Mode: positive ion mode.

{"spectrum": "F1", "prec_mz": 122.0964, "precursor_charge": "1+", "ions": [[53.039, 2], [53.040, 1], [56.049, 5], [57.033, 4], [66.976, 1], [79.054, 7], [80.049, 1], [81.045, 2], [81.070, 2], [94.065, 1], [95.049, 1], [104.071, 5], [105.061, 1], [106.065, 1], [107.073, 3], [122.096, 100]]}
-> Likely formula C8H11N ([M+H]+, ion C8H12N+). Confidence 0.85. Retention time: 8.5 min. CE 35.
Ranked candidates for C8H11N [M+H]+: 2,4,6-Trimethylpyridine, Cc1cc(C)nc(C)c1, p=0.22; 3,5-Xylidine, Cc1cc(C)cc(N)c1, p=0.08; 2-ethyl-6-methylpyridine, CCc1cccc(C)n1, p=0.04; not listed, p=0.66
Peak assignments: m/z 53.039 C4H5+ loss of C4H7N; m/z 56.049 C3H6N+ loss of C5H6; m/z 79.054 C6H7+ loss of C2H5N; m/z 80.049 C5H6N+ loss of C3H6; m/z 81.070 C6H9+ loss of C2H3N; m/z 94.065 C6H8N+ loss of C2H4; m/z 106.065 C7H8N+ loss of CH4; m/z 107.073 C7H9N+•; m/z 122.096 C8H12N+ (precursor)

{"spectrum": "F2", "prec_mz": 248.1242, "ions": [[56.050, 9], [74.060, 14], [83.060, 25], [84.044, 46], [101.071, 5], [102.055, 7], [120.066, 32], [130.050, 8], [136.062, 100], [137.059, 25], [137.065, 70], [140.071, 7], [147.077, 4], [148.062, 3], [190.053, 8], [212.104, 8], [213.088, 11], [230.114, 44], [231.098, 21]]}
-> Likely formula C9H17N3O5 ([M+H]+, ion C9H18N3O5+). Likely class: Carboxylic acids and derivatives. Confidence 0.94. Retention time: 8.5 min. CE 35.
Ranked candidates for C9H17N3O5 [M+H]+: Glutaminyl-threonine, CC(O)C(NC(=O)C(N)CCC(N)=O)C(=O)O, p=0.40; not listed, p=0.60
Peak assignments: m/z 56.050 C3H6N+ loss of C6H12N2O5; m/z 74.060 C3H8NO+ loss of C6H10N2O4; m/z 83.060 C4H7N2+ loss of C5H11NO5; m/z 84.044 C4H6NO+ loss of C5H12N2O4; m/z 101.071 C4H9N2O+ loss of C5H9NO4; m/z 102.055 C4H8NO2+ loss of C5H10N2O3; m/z 120.066 C4H10NO3+ loss of C5H8N2O2; m/z 130.050 C5H8NO3+ loss of C4H10N2O2; m/z 137.059 C8H9O2+ loss of CH9N3O3; m/z 140.071 C7H10NO2+ loss of C2H8N2O3; m/z 212.104 C9H14N3O3+ loss of 2 H2O; m/z 213.088 C9H13N2O4+ loss of H2O + NH3; m/z 230.114 C9H16N3O4+ loss of H2O; m/z 231.098 C9H15N2O5+ loss of NH3

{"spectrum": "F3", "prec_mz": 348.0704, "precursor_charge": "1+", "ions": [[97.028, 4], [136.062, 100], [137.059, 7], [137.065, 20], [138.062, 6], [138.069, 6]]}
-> Tentatively adenosine 5'-monophosphate, Nc1ncnc2c1ncn2C1OC(COP(=O)(O)O)C(O)C1O (C10H14N5O7P, [M+H]+). Confidence 0.58. Retention time: 8.5 min. CE 35.
Ranked candidates for C10H14N5O7P [M+H]+: adenosine 5'-monophosphate, Nc1ncnc2c1ncn2C1OC(COP(=O)(O)O)C(O)C1O, p=0.58; 2'-Adenylic acid, Nc1ncnc2c1ncn2C1OC(CO)C(O)C1OP(=O)(O)O, p=0.05; 3'-AMP, Nc1ncnc2c1ncn2C1OC(CO)C(OP(=O)(O)O)C1O, p=0.04; 7-(5-O-phosphono-ribofuranosyl)-7H-purin-2-amine, N=c1nc2ncn(C3OC(COP(=O)(O)O)C(O)C3O)c2c[nH]1, p=0.03; not listed, p=0.30
Peak assignments: m/z 136.062 C5H6N5+

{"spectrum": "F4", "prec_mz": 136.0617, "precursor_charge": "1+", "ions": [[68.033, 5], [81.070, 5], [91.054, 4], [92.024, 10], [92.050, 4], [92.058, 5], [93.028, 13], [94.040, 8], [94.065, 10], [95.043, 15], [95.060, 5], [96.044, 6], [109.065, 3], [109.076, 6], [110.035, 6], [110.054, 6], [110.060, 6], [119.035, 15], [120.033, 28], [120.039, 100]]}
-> The ion is C5H6N5+. May be an in-source fragment. Some main peaks are unassigned, so the spectrum may be mixed. Retention time: 8.5 min. CE 35.

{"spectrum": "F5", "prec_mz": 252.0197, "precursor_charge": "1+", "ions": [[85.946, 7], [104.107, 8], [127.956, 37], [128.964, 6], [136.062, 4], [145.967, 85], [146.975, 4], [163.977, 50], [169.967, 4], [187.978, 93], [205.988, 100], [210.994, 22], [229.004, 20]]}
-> Likely inorganic or metal-containing ion. Confidence 0.80. Retention time: 8.5 min. CE 35.

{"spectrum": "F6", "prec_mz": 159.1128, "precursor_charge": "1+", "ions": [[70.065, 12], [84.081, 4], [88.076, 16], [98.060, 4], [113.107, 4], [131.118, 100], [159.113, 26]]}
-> Likely 4-(2-hydroxyethyl)piperazine-1-carbaldehyde, O=CN1CCN(CCO)CC1 (C7H14N2O2, [M+H]+). Confidence 0.74. Retention time: 8.5 min. CE 35.
Ranked candidates for C7H14N2O2 [M+H]+: 4-(2-hydroxyethyl)piperazine-1-carbaldehyde, O=CN1CCN(CCO)CC1, p=0.74; 1-(2-hydroxyethyl)-3-methylpiperazin-2-one, CC1NCCN(CCO)C1=O, p=0.03; not listed, p=0.23
Peak assignments: m/z 70.065 C4H8N+ loss of C3H7NO2; m/z 88.076 C4H10NO+ loss of C3H5NO; m/z 98.060 C5H8NO+ loss of C2H7NO; m/z 113.107 C6H13N2+ loss of CH2O2; m/z 131.118 C6H15N2O+ loss of CO; m/z 159.113 C7H15N2O2+ (precursor)

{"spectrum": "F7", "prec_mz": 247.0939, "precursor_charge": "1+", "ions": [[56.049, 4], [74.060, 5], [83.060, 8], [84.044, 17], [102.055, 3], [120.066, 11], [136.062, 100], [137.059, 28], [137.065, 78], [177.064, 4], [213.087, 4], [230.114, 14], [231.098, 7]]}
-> The ion is C10H11N6O2+. This scan alone may not settle the call. Confidence 0.93. Retention time: 8.6 min. CE 35.
Ranked candidates for C10H10N6O2 [M+H]+: Nc1ncnc2c1ncn2C1CCC(=O)NC1=O (in silico), p=0.08; O=C1CCC(C(=O)Nc2ncnc3nc[nH]c23)N1 (in silico), p=0.04; not listed, p=0.88
Peak assignments: m/z 83.060 C4H7N2+ loss of C6H4N4O2; m/z 84.044 C4H6NO+ loss of C6H5N5O; m/z 136.062 C5H6N5+ loss of C5H5NO2

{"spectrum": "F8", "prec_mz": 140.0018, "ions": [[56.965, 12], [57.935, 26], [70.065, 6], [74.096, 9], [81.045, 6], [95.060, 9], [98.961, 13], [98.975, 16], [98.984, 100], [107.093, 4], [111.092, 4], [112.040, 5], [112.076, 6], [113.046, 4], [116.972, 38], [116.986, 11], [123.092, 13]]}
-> Likely inorganic or metal-containing ion. Confidence 0.80. Retention time: 8.6 min. CE 35.

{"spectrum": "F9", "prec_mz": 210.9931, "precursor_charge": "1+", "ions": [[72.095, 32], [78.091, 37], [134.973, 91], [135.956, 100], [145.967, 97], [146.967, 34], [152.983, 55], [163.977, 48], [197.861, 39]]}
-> Likely inorganic or metal-containing ion. Confidence 0.80. Retention time: 8.6 min. CE 35.

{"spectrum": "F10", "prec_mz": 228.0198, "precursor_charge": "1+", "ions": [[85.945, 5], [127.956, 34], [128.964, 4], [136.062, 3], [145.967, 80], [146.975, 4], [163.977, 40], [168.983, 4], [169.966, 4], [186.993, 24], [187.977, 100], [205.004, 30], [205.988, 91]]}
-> Likely inorganic or metal-containing ion. Confidence 0.80. Retention time: 8.6 min. CE 35.

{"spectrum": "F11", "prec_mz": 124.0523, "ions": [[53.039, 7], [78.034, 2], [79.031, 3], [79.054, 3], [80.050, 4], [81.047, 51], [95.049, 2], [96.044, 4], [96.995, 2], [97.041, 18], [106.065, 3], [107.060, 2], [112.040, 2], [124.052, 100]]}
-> Neutral losses: HCN to 97.041, HNCO to 81.047. Low-mass fragments fit 96.044 C5H6NO+, 80.050 C5H6N+, 79.054 C6H7+, 53.039 C4H5+. No formula scored well. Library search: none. Retention time: 8.6 min. CE 35.

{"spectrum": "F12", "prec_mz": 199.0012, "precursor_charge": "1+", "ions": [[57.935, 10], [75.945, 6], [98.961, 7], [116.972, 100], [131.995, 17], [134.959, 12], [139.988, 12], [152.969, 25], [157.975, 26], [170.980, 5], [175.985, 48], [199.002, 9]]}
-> Likely inorganic or metal-containing ion. Confidence 0.80. Retention time: 8.6 min. CE 35.

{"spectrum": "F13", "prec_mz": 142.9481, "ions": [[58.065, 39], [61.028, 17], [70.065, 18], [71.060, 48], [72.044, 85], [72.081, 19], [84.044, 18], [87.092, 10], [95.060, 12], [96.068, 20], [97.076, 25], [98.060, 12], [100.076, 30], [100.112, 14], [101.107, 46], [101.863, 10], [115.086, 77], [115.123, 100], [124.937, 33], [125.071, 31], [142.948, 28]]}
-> Neutral losses: H2O to 124.937. No formula scored well. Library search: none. Retention time: 8.6 min. CE 35.

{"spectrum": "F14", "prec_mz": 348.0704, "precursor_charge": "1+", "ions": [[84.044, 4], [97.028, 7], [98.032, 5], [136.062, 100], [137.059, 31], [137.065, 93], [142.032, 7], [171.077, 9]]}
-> [M+H]+ of C10H14N5O7P; probably adenosine 5'-monophosphate, Nc1ncnc2c1ncn2C1OC(COP(=O)(O)O)C(O)C1O or a near isomer. Likely class: Purine nucleotides. Confidence 0.85. Retention time: 8.6 min. CE 35.
Ranked candidates for C10H14N5O7P [M+H]+: adenosine 5'-monophosphate, Nc1ncnc2c1ncn2C1OC(COP(=O)(O)O)C(O)C1O, p=0.23; 2'-Adenylic acid, Nc1ncnc2c1ncn2C1OC(CO)C(O)C1OP(=O)(O)O, p=0.08; 3'-AMP, Nc1ncnc2c1ncn2C1OC(CO)C(OP(=O)(O)O)C1O, p=0.04; Alpha-adenosine monophosphate, Nc1ncnc2ncn(C3OC(COP(=O)(O)O)C(O)C3O)c12, p=0.03; 7-(5-O-phosphono-ribofuranosyl)-7H-purin-2-amine, N=c1nc2ncn(C3OC(COP(=O)(O)O)C(O)C3O)c2c[nH]1, p=0.03; not listed, p=0.59
Peak assignments: m/z 97.028 C5H5O2+; m/z 136.062 C5H6N5+; m/z 171.077 C7H11N2O3+ loss of C3H4N3O4P

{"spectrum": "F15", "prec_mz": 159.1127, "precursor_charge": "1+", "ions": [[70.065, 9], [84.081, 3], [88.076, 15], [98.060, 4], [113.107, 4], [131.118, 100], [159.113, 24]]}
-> Likely 4-(2-hydroxyethyl)piperazine-1-carbaldehyde, O=CN1CCN(CCO)CC1 (C7H14N2O2, [M+H]+). Likely class: Diazinanes. Confidence 0.74. Retention time: 8.6 min. CE 35.
Ranked candidates for C7H14N2O2 [M+H]+: 4-(2-hydroxyethyl)piperazine-1-carbaldehyde, O=CN1CCN(CCO)CC1, p=0.74; 1-(2-hydroxyethyl)-3-methylpiperazin-2-one, CC1NCCN(CCO)C1=O, p=0.03; not listed, p=0.23
Peak assignments: m/z 70.065 C4H8N+ loss of C3H7NO2; m/z 88.076 C4H10NO+ loss of C3H5NO; m/z 113.107 C6H13N2+ loss of CH2O2; m/z 131.118 C6H15N2O+ loss of CO; m/z 159.113 C7H15N2O2+ (precursor)

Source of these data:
Organism: Homo sapiens
Instrument: Thermo Orbitrap Fusion Lumos Tribrid
Sample metadata: clinical group: leukemia; method: HILIC positive mode; material: pre-infusion CD19 CAR-T cells; sample source: CAR-T cells; outcome: Short term responders
Dataset: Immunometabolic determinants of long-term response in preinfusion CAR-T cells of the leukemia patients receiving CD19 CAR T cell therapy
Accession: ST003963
